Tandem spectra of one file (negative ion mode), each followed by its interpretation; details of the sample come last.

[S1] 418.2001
mz = 163.087; y = 720; id = C9H11N2O- | mz = 190.096; y = 557 | mz = 201.114; y = 999; id = C11H13N4- | mz = 418.200; y = 864; id = C22H24N7O2- (precursor)
Result: Ion C22H24N7O2-, likely [M-H]- of C22H25N7O2; structure open. RT 5.3 min.

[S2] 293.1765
mz = 188.940; y = 110 | mz = 220.147; y = 603; id = C14H20O2-• | mz = 221.154; y = 999; id = C14H21O2- (loss of C3H4O2) | mz = 222.159; y = 129 | mz = 236.105; y = 214; id = C13H16O4-• | mz = 237.109; y = 184
Result: Tentatively CC(C)(C)C1=CC(O)(CCC(=O)O)C=C(C(C)(C)C)C1=O or a related isomer (C17H26O4, [M-H]-). RT 5.3 min.
Candidates for C17H26O4 [M-H]-, with the chance of each: CC(C)(C)C1=CC(O)(CCC(=O)O)C=C(C(C)(C)C)C1=O 43% | 2-(3,5-ditert-butyl-4-hydroxyphenoxy)propanoic acid, CC(Oc1cc(C(C)(C)C)c(O)c(C(C)(C)C)c1)C(=O)O 10% | none of these 47%

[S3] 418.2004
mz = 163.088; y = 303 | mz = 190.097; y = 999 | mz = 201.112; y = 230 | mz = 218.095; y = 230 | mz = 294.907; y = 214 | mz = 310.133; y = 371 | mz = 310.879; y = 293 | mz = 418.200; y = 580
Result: Ion formula probably C22H24N7O2-. A better scan would help confirm this. RT 5.3 min.

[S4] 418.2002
mz = 163.087; y = 382; id = C9H11N2O- | mz = 190.098; y = 987; id = C8H10N6-• | mz = 191.106; y = 150; id = C8H11N6- | mz = 201.117; y = 154 | mz = 310.132; y = 239; id = C16H16N5O2- (loss of C6H8N2) | mz = 310.879; y = 259 | mz = 347.163; y = 197; id = C19H19N6O- (loss of C3H5NO) | mz = 378.873; y = 177 | mz = 418.198; y = 999; id = C22H24N7O2- (precursor)
Result: Ion C22H24N7O2-, likely [M-H]- of C22H25N7O2; structure open. RT 5.4 min.

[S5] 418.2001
mz = 147.059; y = 138 | mz = 163.087; y = 843; id = C7H9N5-• | mz = 188.940; y = 94 | mz = 190.099; y = 920; id = C10H12N3O- | mz = 199.100; y = 206; id = C11H11N4- | mz = 201.115; y = 206; id = C11H13N4- | mz = 252.088; y = 110 | mz = 267.256; y = 97 | mz = 310.131; y = 201; id = C16H16N5O2- (loss of C6H8N2) | mz = 362.937; y = 105 | mz = 418.201; y = 999; id = C22H24N7O2- (precursor)
Result: Ion C22H24N7O2-, likely [M-H]- of C22H25N7O2; structure open. RT 5.4 min.

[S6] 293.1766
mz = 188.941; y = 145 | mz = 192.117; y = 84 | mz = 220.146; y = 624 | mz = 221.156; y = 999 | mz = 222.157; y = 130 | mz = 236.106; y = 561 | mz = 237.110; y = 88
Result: The ion is C17H25O4-. A better scan would help confirm this. RT 5.4 min.

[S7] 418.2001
mz = 118.041; y = 158; id = C6H4N3- | mz = 146.049; y = 72; id = C8H6N2O-• | mz = 163.088; y = 195; id = C9H11N2O- | mz = 164.093; y = 74 | mz = 165.104; y = 93; id = C9H13N2O- | mz = 190.098; y = 481; id = C10H12N3O- | mz = 200.102; y = 80 | mz = 218.095; y = 109 | mz = 252.091; y = 74; id = C15H12N2O2-• | mz = 310.130; y = 187; id = C16H16N5O2- (loss of C6H8N2) | mz = 418.199; y = 999; id = C22H24N7O2- (precursor)
Result: Ion C22H24N7O2-, likely [M-H]- of C22H25N7O2; structure open. RT 5.4 min.

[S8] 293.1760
mz = 188.940; y = 74 | mz = 218.093; y = 65 | mz = 220.147; y = 648; id = C14H20O2-• | mz = 221.154; y = 999; id = C14H21O2- (loss of C3H4O2) | mz = 222.155; y = 140 | mz = 236.107; y = 611 | mz = 237.111; y = 96
Result: Tentatively CC(C)(C)C1=CC(O)(CCC(=O)O)C=C(C(C)(C)C)C1=O or a related isomer (C17H26O4, [M-H]-). RT 5.4 min.
Candidates for C17H26O4 [M-H]-, with the chance of each: CC(C)(C)C1=CC(O)(CCC(=O)O)C=C(C(C)(C)C)C1=O 44% | 2-(3,5-ditert-butyl-4-hydroxyphenoxy)propanoic acid, CC(Oc1cc(C(C)(C)C)c(O)c(C(C)(C)C)c1)C(=O)O 10% | none of these 46%

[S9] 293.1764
mz = 164.083; y = 21 | mz = 188.939; y = 21 | mz = 192.115; y = 56 | mz = 218.094; y = 35 | mz = 220.147; y = 670; id = C14H20O2-• | mz = 221.155; y = 999; id = C14H21O2- (loss of C3H4O2) | mz = 221.175; y = 24 | mz = 222.158; y = 155 | mz = 236.105; y = 569; id = C13H16O4-• | mz = 237.109; y = 57 | mz = 238.110; y = 31
Result: Tentatively CC(C)(C)C1=CC(O)(CCC(=O)O)C=C(C(C)(C)C)C1=O or a related isomer (C17H26O4, [M-H]-). RT 5.4 min.
Candidates for C17H26O4 [M-H]-, with the chance of each: CC(C)(C)C1=CC(O)(CCC(=O)O)C=C(C(C)(C)C)C1=O 44% | 2-(3,5-ditert-butyl-4-hydroxyphenoxy)propanoic acid, CC(Oc1cc(C(C)(C)C)c(O)c(C(C)(C)C)c1)C(=O)O 10% | none of these 46%

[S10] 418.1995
mz = 118.040; y = 176; id = C6H4N3- | mz = 163.087; y = 530; id = C9H11N2O- | mz = 190.099; y = 999; id = C10H12N3O- | mz = 191.102; y = 117 | mz = 201.113; y = 170 | mz = 212.810; y = 133 | mz = 251.095; y = 142; id = C16H13NO2-• | mz = 252.091; y = 305; id = C15H12N2O2-• | mz = 281.092; y = 139; id = C14H11N5O2-• | mz = 310.130; y = 426; id = C16H16N5O2- (loss of C6H8N2) | mz = 335.930; y = 136 | mz = 418.198; y = 876; id = C22H24N7O2- (precursor)
Result: Ion C22H24N7O2-, likely [M-H]- of C22H25N7O2; structure open. RT 5.4 min.

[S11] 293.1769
mz = 188.940; y = 64 | mz = 192.116; y = 108; id = C12H16O2-• | mz = 193.119; y = 27 | mz = 206.947; y = 31 | mz = 220.147; y = 562; id = C14H20O2-• | mz = 221.155; y = 999; id = C14H21O2- (loss of C3H4O2) | mz = 222.160; y = 154 | mz = 236.106; y = 639; id = C13H16O4-• | mz = 237.087; y = 26 | mz = 237.108; y = 56
Result: Tentatively CC(C)(C)C1=CC(O)(CCC(=O)O)C=C(C(C)(C)C)C1=O or a related isomer (C17H26O4, [M-H]-). RT 5.5 min.
Candidates for C17H26O4 [M-H]-, with the chance of each: CC(C)(C)C1=CC(O)(CCC(=O)O)C=C(C(C)(C)C)C1=O 44% | 2-(3,5-ditert-butyl-4-hydroxyphenoxy)propanoic acid, CC(Oc1cc(C(C)(C)C)c(O)c(C(C)(C)C)c1)C(=O)O 10% | none of these 46%

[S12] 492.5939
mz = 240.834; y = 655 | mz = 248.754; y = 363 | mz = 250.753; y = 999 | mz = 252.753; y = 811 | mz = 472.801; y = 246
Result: Reads as inorganic or metal-containing ion. RT 5.6 min.

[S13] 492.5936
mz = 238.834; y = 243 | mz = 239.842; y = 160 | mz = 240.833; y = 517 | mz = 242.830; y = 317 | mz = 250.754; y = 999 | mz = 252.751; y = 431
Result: Reads as inorganic or metal-containing ion. RT 5.7 min.

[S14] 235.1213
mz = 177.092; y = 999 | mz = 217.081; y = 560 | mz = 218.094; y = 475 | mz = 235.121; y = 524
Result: Ion formula probably C11H15N4O2-. A better scan would help confirm this. RT 6.3 min.

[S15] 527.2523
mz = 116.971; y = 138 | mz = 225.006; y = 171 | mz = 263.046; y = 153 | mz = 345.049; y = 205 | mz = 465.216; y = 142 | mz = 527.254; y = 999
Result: The ion is C23H43O11S-. A better scan would help confirm this. RT 6.7 min.

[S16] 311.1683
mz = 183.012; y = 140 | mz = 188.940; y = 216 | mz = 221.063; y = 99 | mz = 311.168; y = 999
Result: The ion is C17H27O3S-. A better scan would help confirm this. RT 6.8 min.

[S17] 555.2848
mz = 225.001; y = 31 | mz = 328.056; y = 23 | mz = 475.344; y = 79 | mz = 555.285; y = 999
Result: Ion formula probably C25H47O11S-. RT 7.0 min.

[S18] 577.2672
mz = 204.977; y = 69 | mz = 299.044; y = 999; id = C9H15O9S- | mz = 300.047; y = 197 | mz = 339.036; y = 125; id = C9H16NaO10S-
Result: Tentatively the lipid SQMG 16:0 (C25H48O11S, [M+Na-2H]-). Another ion of the same compound would help confirm this. RT 7.0 min.

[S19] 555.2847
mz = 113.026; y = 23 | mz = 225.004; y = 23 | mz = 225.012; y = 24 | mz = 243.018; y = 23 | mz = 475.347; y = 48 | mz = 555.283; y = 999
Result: Ion formula probably C25H47O11S-. A better scan would help confirm this. RT 7.0 min.

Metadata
Organism: Asparagopsis taxiformis
Acquired on: Bruker timsTOF
Preparation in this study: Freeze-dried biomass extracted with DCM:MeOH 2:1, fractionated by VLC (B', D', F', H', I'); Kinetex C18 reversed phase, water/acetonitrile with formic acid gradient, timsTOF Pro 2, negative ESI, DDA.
Material: gametophyte thalli
Sampling year: 2023
Time: Summer
Sample: chromatography: Reversed phase; Phenomenex Kinetex C18 (50 x 2.1mm,1.7um)
Dataset: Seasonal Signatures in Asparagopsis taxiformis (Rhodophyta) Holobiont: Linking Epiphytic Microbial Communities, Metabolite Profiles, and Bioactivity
